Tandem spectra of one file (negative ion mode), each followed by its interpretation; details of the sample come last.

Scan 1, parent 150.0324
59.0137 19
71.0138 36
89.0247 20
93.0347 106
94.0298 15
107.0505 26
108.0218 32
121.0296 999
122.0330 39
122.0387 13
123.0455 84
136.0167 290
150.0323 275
Small ions: 93.0347 C6H5O-. Ranked ion formulas (unconfirmed): C4H9NO3P- (score 0.23, explains 74%). Collision energy 27.5.

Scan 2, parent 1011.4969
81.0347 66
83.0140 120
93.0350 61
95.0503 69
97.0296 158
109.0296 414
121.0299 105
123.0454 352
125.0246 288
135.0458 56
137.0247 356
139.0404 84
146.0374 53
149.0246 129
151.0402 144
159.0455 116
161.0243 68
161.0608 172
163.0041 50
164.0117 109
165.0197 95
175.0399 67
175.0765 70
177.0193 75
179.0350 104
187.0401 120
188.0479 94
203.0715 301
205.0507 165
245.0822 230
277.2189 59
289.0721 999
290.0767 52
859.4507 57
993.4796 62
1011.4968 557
Small ions: 139.0404 C7H7O3-, 125.0246 C6H5O3-, 123.0454 C7H7O2-, 109.0296 C6H5O2-, 97.0296 C5H5O2-, 95.0503 C6H7O-, 93.0350 C6H5O-, 83.0140 C4H3O2-, 81.0347 C5H5O-. Collision energy 27.5.

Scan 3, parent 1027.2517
83.0139 79 C4H3O2-
109.0296 195 C6H5O2-
123.0452 132 C7H7O2-
125.0245 999 C6H5O3-
133.0299 105 C8H5O2-
137.0248 128 C7H5O3-
151.0402 161 C8H7O3-
159.0455 86 C10H7O2-
161.0246 377 C9H5O3-
163.0404 77 C9H7O3-
164.0116 67
175.0401 224 C10H7O3-
177.0194 164 C9H5O4-
187.0399 96 C11H7O3-
199.0400 94 C12H7O3-
201.0559 74 C12H9O3-
203.0355 70 C11H7O4-
217.0510 79 C12H9O4-
225.0557 111 C14H9O3-
243.0302 229 C13H7O5-
245.0459 180 C13H9O5-
255.0302 137
269.0458 338 C15H9O5-
281.0449 72
287.0562 257 C15H11O6-
289.0720 203 C15H13O6-
387.0505 93
407.0772 351 C22H15O8-
425.0856 75
431.0770 66 C24H15O8-
449.1026 222 C28H17O6-
585.1261 105 C28H25O14-
611.1393 105
737.1721 162 C36H33O17-
739.1895 188 C36H35O17-
857.1942 100 C43H37O19-
Likely formula C51H48O23 ([M-H]-, ion C51H47O23-). Likely class: Flavonoids. (p = 0.85). Collision energy 27.5.

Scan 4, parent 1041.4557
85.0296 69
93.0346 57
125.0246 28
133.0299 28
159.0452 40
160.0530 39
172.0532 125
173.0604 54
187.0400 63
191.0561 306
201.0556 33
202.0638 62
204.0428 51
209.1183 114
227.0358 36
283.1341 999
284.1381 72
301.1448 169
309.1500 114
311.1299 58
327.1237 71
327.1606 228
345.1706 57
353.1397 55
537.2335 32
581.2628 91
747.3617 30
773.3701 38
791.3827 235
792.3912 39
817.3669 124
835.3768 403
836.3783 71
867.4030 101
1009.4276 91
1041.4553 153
Small ions: 93.0346 C6H5O-, 85.0296 C4H5O2-. Collision energy 27.5.

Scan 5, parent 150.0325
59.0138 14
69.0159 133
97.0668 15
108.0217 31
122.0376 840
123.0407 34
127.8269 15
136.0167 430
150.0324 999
Mass differences fit CO to 122.0376. Ranked ion formulas (unconfirmed): C4H9NO3P- (score 0.44, explains 70%). Collision energy 27.5.

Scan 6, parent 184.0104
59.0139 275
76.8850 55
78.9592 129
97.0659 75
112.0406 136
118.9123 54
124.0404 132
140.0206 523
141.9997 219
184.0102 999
Mass differences fit C2H2O to 141.9997, CO2 to 140.0206. Collision energy 27.5.

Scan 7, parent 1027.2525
83.0140 56 C4H3O2-
109.0296 92 C6H5O2-
123.0454 77 C7H7O2-
125.0246 999 C6H5O3-
133.0297 82 C8H5O2-
137.0246 258 C7H5O3-
149.0241 42 C8H5O3-
151.0402 151 C8H7O3-
161.0245 376 C9H5O3-
163.0401 47 C9H7O3-
164.0117 61
165.0194 60 C8H5O4-
175.0401 160 C10H7O3-
177.0195 105 C9H5O4-
187.0403 42 C11H7O3-
199.0401 55 C12H7O3-
217.0505 77 C12H9O4-
243.0299 254 C13H7O5-
245.0458 110 C13H9O5-
255.0297 136
256.0367 44
269.0457 48 C15H9O5-
285.0403 44 C15H9O6-
287.0562 265 C15H11O6-
289.0718 114 C15H13O6-
405.0596 58
407.0772 181 C22H15O8-
413.0885 46 C21H17O9-
449.0876 72 C24H17O9-
451.1249 99 C21H23O11-
569.1285 88
575.1188 48 C30H23O12-
587.1407 68 C28H27O14-
613.1586 55 C30H29O14-
739.1859 105
857.1945 64 C43H37O19-
Likely formula C51H48O23 ([M-H]-, ion C51H47O23-). Likely class: Flavonoids. (p = 0.75). Collision energy 27.5.
Possible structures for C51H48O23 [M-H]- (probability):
  14% OCC1OC(OC2Cc3c(O)cc(O)c(C4c5c(O)cc(O)c(C6c7c(O)cc(O)cc7OC(c7ccc(O)c(O)c7)C6O)c5OC(c5ccc(O)c(O)c5)C4O)c3OC2c2ccc(O)c(O)c2)C(O)C(O)C1O
  86% none of these

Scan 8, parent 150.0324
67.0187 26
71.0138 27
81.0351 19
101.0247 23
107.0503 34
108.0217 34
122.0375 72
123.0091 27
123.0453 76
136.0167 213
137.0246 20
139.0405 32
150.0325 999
Mass differences fit CO to 122.0375, C2H2O to 108.0217. Small ions: 81.0351 C5H5O-, 71.0138 C3H3O2-, 67.0187 C4H3O-. Collision energy 27.5.

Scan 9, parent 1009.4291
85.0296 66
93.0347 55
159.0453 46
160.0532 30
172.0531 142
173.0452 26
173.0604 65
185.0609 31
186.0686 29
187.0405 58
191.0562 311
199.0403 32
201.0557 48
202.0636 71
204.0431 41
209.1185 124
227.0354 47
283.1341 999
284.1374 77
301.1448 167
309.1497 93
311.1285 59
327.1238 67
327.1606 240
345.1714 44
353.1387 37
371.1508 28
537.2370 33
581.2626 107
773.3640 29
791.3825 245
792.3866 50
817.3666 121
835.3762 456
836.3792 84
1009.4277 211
Small ions: 93.0347 C6H5O-, 85.0296 C4H5O2-. Collision energy 27.5.

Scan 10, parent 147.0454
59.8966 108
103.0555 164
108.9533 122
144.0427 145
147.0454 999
The ion is C9H7O2-. Collision energy 27.5.

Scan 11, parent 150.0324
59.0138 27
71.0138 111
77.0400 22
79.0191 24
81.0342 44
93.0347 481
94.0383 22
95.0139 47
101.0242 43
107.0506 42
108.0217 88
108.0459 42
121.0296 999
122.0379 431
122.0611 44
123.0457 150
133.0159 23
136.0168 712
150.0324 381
Mass differences fit CO to 122.0379. Small ions: 93.0347 C6H5O-, 71.0138 C3H3O2-. Ranked ion formulas (unconfirmed): C4H9NO3P- (score 0.15, explains 71%). Collision energy 27.5.

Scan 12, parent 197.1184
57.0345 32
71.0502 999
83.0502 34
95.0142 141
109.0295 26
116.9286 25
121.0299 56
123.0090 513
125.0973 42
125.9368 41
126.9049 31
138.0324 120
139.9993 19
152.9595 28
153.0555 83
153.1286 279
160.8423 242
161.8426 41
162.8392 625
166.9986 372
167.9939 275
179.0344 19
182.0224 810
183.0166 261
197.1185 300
Mass differences fit CO2 to 153.1286. Small ions: 153.1286 C10H17O-, 153.0555 C8H9O3-, 95.0142 C5H3O2-, 71.0502 C4H7O-. Collision energy 27.5.

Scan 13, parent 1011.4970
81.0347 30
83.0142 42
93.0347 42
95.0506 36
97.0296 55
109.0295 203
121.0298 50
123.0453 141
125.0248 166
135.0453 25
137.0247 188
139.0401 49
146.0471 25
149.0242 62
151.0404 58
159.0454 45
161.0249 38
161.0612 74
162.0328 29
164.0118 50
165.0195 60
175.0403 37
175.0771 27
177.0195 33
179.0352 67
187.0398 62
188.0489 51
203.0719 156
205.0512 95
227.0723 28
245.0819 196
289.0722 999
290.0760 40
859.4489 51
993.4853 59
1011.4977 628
Small ions: 149.0242 C8H5O3-, 125.0248 C6H5O3-, 123.0453 C7H7O2-, 109.0295 C6H5O2-, 97.0296 C5H5O2-. Collision energy 27.5.

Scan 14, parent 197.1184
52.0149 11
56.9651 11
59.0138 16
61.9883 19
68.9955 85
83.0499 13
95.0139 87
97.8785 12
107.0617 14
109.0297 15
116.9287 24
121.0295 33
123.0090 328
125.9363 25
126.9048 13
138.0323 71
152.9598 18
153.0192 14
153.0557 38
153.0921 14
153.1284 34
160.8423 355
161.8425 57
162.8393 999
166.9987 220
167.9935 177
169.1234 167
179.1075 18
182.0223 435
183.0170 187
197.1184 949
Tentative composition C11H17O3-. The call may need more than this one scan. Some main peaks are unassigned, so the spectrum may be mixed. Collision energy 27.5.

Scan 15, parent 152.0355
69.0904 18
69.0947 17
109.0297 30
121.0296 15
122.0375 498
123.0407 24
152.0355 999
The ion is C7H6NO3-. Collision energy 27.5.

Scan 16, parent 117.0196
55.0187 11
68.9962 47
73.0295 999 C3H5O2- (CO2 lost)
74.0330 34
99.0088 87 C4H3O3- (H2O lost)
99.9259 24
117.0194 102 precursor
Likely Succinic acid, O=C(O)CCC(=O)O (C4H6O4, [M-H]-). (p = 0.72). Collision energy 27.5.
Possible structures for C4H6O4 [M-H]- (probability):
  72% Succinic acid, O=C(O)CCC(=O)O
  28% none of these

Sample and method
Source given for the study: Schisandra chinensis
Mass spectrometer: Q Exactive
Title: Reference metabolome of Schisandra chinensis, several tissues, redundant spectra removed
